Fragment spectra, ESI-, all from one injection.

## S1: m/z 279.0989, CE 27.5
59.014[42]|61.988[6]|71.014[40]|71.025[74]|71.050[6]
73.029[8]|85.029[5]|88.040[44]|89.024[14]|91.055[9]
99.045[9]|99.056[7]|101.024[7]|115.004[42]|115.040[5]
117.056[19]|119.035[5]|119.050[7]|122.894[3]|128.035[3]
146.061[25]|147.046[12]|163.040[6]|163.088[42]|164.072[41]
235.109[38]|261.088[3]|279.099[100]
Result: Likely H-phe-asp-oh, NC(Cc1ccccc1)C(=O)NC(CC(=O)O)C(=O)O or a close isomer (C13H16N2O5, [M-H]-). Likely class: Carboxylic acids and derivatives.
Candidates for C13H16N2O5 [M-H]-, with the chance of each: H-phe-asp-oh, NC(Cc1ccccc1)C(=O)NC(CC(=O)O)C(=O)O 0.71; none of these 0.29
Peaks: 59.014: C2H3O2-; 71.014: C3H3O2-; 71.025: C2H3N2O-; 71.050: C4H7O-; 85.029: C4H5O2- loss of C9H10N2O3; 88.040: C3H6NO2- loss of C10H9NO3; 89.024: C3H5O3- loss of C10H10N2O2; 91.055: C7H7- loss of C6H8N2O5; 99.045: C5H7O2- loss of C8H8N2O3; 99.056: C4H7N2O- loss of C9H8O4; 101.024: C4H5O3- loss of C9H10N2O2; 115.004: C4H3O4- loss of C9H12N2O; 115.040: C5H7O3- loss of C8H8N2O2; 117.056: C5H9O3- loss of C8H6N2O2; 119.035: C4H7O4- loss of C9H8N2O; 119.050: C8H7O- loss of C5H8N2O4; 128.035: C5H6NO3- loss of C8H9NO2; 146.061: C9H8NO- loss of C4H7NO4; 147.046: C9H7O2- loss of C4H8N2O3; 163.040: C9H7O3- loss of C4H8N2O2; 163.088: C9H11N2O- loss of C4H4O4; 164.072: C9H10NO2- loss of C4H5NO3; 235.109: C12H15N2O3- loss of CO2; 279.099: precursor

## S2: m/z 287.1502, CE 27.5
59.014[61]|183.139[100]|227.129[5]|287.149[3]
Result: Likely formula C14H24O6 ([M-H]-, ion C14H23O6-).
Candidates for C14H24O6 [M-H]-, with the chance of each: 3-acetyloxydodecanedioic acid, CC(=O)OC(CCCCCCCCC(=O)O)CC(=O)O 0.28; 3,10-dihydroxy-4,9-dimethyldodec-6-enedioic acid, CC(CC=CCC(C)C(O)CC(=O)O)C(O)CC(=O)O 0.11; 3,3-diacetyloxy-2,2,5,5-tetramethylhexanoic acid, CC(=O)OC(CC(C)(C)C)(OC(C)=O)C(C)(C)C(=O)O 0.10; none of these 0.51
Peaks: 59.014: C2H3O2-; 183.139: C11H19O2- loss of C3H4O4; 227.129: C12H19O4- loss of C2H4O2; 287.149: precursor

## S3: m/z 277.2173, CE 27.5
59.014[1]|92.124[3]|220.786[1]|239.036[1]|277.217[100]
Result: Likely formula C18H30O2 ([M-H]-, ion C18H29O2-).

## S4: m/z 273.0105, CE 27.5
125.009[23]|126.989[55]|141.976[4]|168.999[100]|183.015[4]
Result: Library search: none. Ranked ion formulas (unconfirmed): C7H13O7S2-, score 0.24; C7H5N4O8-, score 0.11.

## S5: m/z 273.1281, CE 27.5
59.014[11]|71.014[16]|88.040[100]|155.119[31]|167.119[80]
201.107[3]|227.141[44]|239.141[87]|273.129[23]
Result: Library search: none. Ranked ion formulas (unconfirmed): C12H21N2O3S-, score 0.87. The first would be C12H22N2O3S as [M-H]-. If C12H21N2O3S-: fragment formulas: 239.141 C12H19N2O3-, 227.141 C11H19N2O3-, 167.119 C9H15N2O-, 155.119 C8H15N2O-, 88.040 C3H6NO2-, 71.014 C3H3O2-, 59.014 C2H3O2-. Neutral losses: H2S to 239.141.

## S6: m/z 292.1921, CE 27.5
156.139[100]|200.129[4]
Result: Likely Nonivamide, CCCCCCCCC(=O)NCc1ccc(O)c(OC)c1 (C17H27NO3, [M-H]-).
Candidates for C17H27NO3 [M-H]-, with the chance of each: Nonivamide, CCCCCCCCC(=O)NCc1ccc(O)c(OC)c1 0.73; Nordihydrocapsaicin, COc1cc(CNC(=O)CCCCCC(C)C)ccc1O 0.16; none of these 0.11
Peaks: 156.139: C9H18NO- loss of C8H8O2

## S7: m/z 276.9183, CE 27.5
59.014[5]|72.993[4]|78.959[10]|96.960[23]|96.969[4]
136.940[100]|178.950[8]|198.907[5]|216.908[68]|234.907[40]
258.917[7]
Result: Likely inorganic or metal-containing ion.

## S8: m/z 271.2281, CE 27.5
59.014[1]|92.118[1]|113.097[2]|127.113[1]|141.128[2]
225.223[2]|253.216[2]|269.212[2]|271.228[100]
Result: The ion is C16H31O3-. Likely class: Fatty Acyls.
Peaks: 59.014: C2H3O2-; 113.097: C7H13O- loss of C9H18O2; 127.113: C8H15O- loss of C8H16O2; 141.128: C9H17O- loss of C7H14O2; 225.223: C15H29O- loss of CH2O2; 271.228: precursor

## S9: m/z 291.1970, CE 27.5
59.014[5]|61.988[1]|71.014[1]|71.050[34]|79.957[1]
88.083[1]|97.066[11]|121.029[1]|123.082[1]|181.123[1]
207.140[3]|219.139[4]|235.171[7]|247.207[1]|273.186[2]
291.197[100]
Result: Probably FA 18:4;O, C18H28O3, as [M-H]-.
Peaks: 59.014: C2H3O2-; 71.050: C4H7O-; 97.066: C6H9O- loss of C12H18O2; 181.123: C11H17O2- loss of C7H10O; 207.140: C13H19O2- loss of C5H8O; 219.139: C14H19O2- loss of C4H8O; 235.171: C15H23O2- loss of C3H4O; 247.207: C17H27O- loss of CO2; 273.186: C18H25O2- loss of H2O; 291.197: precursor

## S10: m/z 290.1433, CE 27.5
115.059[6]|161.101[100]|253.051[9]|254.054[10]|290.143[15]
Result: Ion formula probably C13H24NO4S-.
Candidates for C13H25NO4S [M-H]-, with the chance of each: 2-acetamido-3-octylsulfinylpropanoic acid, CCCCCCCCS(=O)CC(NC(C)=O)C(=O)O 0.14; 2-acetamido-3-(2-ethylhexylsulfinyl)propanoic acid, CCCCC(CC)CS(=O)CC(NC(C)=O)C(=O)O 0.05; none of these 0.81
Peaks: 115.059: C6H11S- loss of C7H13NO4; 161.101: C8H17OS- loss of C5H7NO3; 290.143: precursor

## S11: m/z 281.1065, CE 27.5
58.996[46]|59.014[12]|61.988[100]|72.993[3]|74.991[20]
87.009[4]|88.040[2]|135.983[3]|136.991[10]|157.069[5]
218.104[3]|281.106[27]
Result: Ion formula probably C11H21O6S-.

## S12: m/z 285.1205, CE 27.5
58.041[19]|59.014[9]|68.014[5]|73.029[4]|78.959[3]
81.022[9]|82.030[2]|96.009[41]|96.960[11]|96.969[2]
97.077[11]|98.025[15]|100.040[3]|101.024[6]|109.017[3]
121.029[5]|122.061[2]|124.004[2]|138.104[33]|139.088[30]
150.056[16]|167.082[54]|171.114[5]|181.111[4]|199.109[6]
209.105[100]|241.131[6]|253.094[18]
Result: Ion formula probably C11H17N4O5-.
Peaks: 59.014: C2H3O2-; 68.014: C3H2NO-; 73.029: C3H5O2-; 96.009: C4H2NO2- loss of C7H15N3O3; 97.077: C5H9N2- loss of C6H8N2O5; 98.025: C4H4NO2- loss of C7H13N3O3; 101.024: C4H5O3- loss of C7H12N4O2; 121.029: C7H5O2- loss of C4H12N4O3; 138.104: C7H12N3- loss of C4H5NO5; 139.088: C7H11N2O- loss of C4H6N2O4; 150.056: C8H8NO2- loss of C3H9N3O3; 167.082: C8H11N2O2- loss of C3H6N2O3; 171.114: C8H15N2O2- loss of C3H2N2O3; 199.109: C9H15N2O3- loss of C2H2N2O2; 209.105: C9H13N4O2- loss of C2H4O3; 241.131: C10H17N4O3- loss of CO2; 253.094: C10H13N4O4- loss of CH4O

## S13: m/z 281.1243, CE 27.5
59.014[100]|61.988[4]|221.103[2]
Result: Likely formula C9H18O6 ([M+CH3COO]-, ion C11H21O8-).
Candidates for C9H18O6 [M+CH3COO]-, with the chance of each: 2-(hydroxymethyl)-6-propan-2-yloxyoxane-3,4,5-triol, CC(C)OC1OC(CO)C(O)C(O)C1O 0.11; 2,5-bis(hydroxymethyl)-2-propan-2-yloxyoxolane-3,4-diol, CC(C)OC1(CO)OC(CO)C(O)C1O 0.04; none of these 0.85
Peaks: 59.014: C2H3O2-

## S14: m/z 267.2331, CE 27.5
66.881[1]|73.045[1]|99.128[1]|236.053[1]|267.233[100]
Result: Ion formula probably C17H31O2-.

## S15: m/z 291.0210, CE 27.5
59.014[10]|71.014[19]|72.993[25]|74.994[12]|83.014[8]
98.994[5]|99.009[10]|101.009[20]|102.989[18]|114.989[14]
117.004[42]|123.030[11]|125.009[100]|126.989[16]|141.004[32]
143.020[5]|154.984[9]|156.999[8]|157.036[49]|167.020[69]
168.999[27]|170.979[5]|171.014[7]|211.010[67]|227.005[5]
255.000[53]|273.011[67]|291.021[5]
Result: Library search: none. Ranked ion formulas (unconfirmed): C7H15O8S2-, score 0.19. Neutral losses: H2O to 273.011, 2 H2O to 255.000, C6H8O6 to 114.989. Low-mass fragments fit 83.014 C4H3O2-, 72.993 C2HO3-, 71.014 C3H3O2-, 59.014 C2H3O2-.

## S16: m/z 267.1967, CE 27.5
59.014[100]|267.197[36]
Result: Likely formula C16H28O3 ([M-H]-, ion C16H27O3-).
Peaks: 59.014: C2H3O2-; 267.197: precursor

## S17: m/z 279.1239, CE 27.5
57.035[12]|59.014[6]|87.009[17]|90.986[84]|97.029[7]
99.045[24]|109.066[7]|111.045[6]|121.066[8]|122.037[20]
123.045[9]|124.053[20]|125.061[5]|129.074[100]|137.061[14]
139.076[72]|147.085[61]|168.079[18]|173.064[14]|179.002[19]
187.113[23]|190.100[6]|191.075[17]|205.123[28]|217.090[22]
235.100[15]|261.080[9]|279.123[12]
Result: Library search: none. No formula scored well. Neutral losses: C2H2O3 to 205.123. Low-mass fragments fit 139.076 C8H11O2-, 137.061 C8H9O2-, 125.061 C7H9O2-, 123.045 C7H7O2-, 121.066 C8H9O-, 111.045 C6H7O2-, 109.066 C7H9O-, 99.045 C5H7O2-, 97.029 C5H5O2-, 87.009 C3H3O3-, 59.014 C2H3O2-, 57.035 C3H5O-.

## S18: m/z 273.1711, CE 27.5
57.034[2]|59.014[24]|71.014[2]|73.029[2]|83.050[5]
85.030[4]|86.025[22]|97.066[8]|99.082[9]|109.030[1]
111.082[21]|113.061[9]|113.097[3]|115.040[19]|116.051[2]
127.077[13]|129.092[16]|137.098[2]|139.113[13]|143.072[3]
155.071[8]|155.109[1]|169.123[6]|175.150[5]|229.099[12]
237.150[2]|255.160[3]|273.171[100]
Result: Tentatively the lipid FA 14:1;O3 (C14H26O5, [M-H]-).
Peaks: 57.034: C3H5O-; 59.014: C2H3O2-; 71.014: C3H3O2-; 73.029: C3H5O2-; 83.050: C5H7O- loss of C9H18O4; 85.030: C4H5O2- loss of C10H20O3; 97.066: C6H9O- loss of C8H16O4; 99.082: C6H11O- loss of C8H14O4; 109.030: C6H5O2- loss of C8H20O3; 111.082: C7H11O- loss of C7H14O4; 113.061: C6H9O2- loss of C8H16O3; 113.097: C7H13O- loss of C7H12O4; 115.040: C5H7O3- loss of C9H18O2; 127.077: C7H11O2- loss of C7H14O3; 129.092: C7H13O2- loss of C7H12O3; 137.098: C9H13O- loss of C5H12O4; 139.113: C9H15O- loss of C5H10O4; 143.072: C7H11O3- loss of C7H14O2; 155.071: C8H11O3- loss of C6H14O2; 169.123: C10H17O2- loss of C4H8O3; 175.150: C13H19- loss of CH6O5; 237.150: C14H21O3- loss of 2 H2O; 255.160: C14H23O4- loss of H2O; 273.171: precursor

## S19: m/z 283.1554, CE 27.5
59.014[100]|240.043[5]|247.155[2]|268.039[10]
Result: Likely formula C15H24O5 ([M-H]-, ion C15H23O5-).
Peaks: 59.014: C2H3O2-

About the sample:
Species named by the depositors: Glycine max
Acquired on: Q Exactive
Project: Reference metabolome of Glycine max, several tissues, redundant spectra removed
